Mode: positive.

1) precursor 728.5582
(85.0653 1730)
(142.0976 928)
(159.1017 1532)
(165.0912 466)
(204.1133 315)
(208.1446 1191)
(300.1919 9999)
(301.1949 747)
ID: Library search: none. No formula scored well. By mass alone: 159.1017 C8H15O3+, 142.0976 C6H12N3O+, 85.0653 C5H9O+. Retention time: 7.5 min.

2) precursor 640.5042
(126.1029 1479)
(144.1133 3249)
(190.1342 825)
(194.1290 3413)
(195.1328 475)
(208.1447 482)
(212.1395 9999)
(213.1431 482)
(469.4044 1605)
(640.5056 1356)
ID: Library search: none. No formula scored well. By mass alone: 144.1133 C6H14N3O+, 126.1029 C6H12N3+. Retention time: 7.5 min.

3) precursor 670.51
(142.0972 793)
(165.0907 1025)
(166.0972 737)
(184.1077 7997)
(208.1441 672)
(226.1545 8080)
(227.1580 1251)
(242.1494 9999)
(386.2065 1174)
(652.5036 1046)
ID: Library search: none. No formula scored well. By mass alone: 142.0972 C6H12N3O+. Retention time: 7.5 min.

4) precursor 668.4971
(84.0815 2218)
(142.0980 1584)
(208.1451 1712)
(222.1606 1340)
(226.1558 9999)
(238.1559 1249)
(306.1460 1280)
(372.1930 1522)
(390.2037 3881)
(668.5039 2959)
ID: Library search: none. No formula scored well. By mass alone: 142.0980 C6H12N3O+. Retention time: 7.5 min.

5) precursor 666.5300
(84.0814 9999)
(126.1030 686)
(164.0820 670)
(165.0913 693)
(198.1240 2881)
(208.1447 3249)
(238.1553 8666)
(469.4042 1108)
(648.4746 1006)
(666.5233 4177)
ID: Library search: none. No formula scored well. By mass alone: 126.1030 C6H12N3+, 84.0814 C5H10N+. Retention time: 7.6 min.

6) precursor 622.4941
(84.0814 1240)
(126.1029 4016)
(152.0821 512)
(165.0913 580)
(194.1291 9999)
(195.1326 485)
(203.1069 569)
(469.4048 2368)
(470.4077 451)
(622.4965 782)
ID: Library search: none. No formula scored well. By mass alone: 152.0821 C7H10N3O+, 126.1029 C6H12N3+, 84.0814 C5H10N+. Retention time: 7.6 min.

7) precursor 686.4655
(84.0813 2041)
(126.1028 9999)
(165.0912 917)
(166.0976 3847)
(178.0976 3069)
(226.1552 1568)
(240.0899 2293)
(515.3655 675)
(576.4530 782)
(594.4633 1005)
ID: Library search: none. No formula scored well. By mass alone: 166.0976 C8H12N3O+, 126.1028 C6H12N3+, 84.0813 C5H10N+. Retention time: 7.6 min.

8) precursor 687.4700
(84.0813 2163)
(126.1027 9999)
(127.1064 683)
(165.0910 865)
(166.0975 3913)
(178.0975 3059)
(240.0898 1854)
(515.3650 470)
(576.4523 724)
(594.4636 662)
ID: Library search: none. No formula scored well. By mass alone: 166.0975 C8H12N3O+, 126.1027 C6H12N3+, 84.0813 C5H10N+. Retention time: 7.6 min.

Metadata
Organism or sample type: Euphorbiaceae
Acquired on: Q-Exactive Plus
Preparation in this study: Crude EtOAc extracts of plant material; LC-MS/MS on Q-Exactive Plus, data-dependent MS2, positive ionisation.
Setting: New Caledonia
Material: plant crude extract
Method: Q-Exactive Plus, ddMS2, positive mode
Extract: ethyl acetate
Dataset: New Caledonian Euphorbiaceae part2
MassIVE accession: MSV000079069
